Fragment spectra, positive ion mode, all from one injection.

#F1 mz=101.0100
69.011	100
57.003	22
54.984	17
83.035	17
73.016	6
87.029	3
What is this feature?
Likely inorganic or metal-containing ion. This scan alone may not settle the call. RT 1.5 min.

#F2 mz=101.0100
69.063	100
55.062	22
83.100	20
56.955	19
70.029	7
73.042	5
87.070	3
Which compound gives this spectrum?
Likely inorganic or metal-containing ion. This scan alone may not settle the call. RT 1.6 min.

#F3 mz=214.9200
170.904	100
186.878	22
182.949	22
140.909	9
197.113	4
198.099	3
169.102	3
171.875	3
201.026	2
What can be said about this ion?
Likely inorganic or metal-containing ion. This scan alone may not settle the call. RT 1.6 min.

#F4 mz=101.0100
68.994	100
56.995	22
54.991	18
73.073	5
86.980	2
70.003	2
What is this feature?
Likely inorganic or metal-containing ion. This scan alone may not settle the call. RT 1.5 min.

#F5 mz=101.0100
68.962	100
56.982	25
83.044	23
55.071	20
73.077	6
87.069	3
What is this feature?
Likely inorganic or metal-containing ion. This scan alone may not settle the call. RT 1.5 min.

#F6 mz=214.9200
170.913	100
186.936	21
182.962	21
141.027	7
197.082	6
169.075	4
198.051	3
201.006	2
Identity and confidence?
Likely inorganic or metal-containing ion. This scan alone may not settle the call. RT 1.6 min.

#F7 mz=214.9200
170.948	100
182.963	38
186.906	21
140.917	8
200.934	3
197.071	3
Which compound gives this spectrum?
Likely inorganic or metal-containing ion. This scan alone may not settle the call. RT 1.6 min.

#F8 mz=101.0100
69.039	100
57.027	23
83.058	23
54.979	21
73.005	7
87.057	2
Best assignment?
Likely inorganic or metal-containing ion. This scan alone may not settle the call. RT 1.5 min.

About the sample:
Species: Homo sapiens
Mass spectrometer: LTQ Orbitrap Velos (Thermo Scientific)
Sample metadata: material: maternal plasma
Study: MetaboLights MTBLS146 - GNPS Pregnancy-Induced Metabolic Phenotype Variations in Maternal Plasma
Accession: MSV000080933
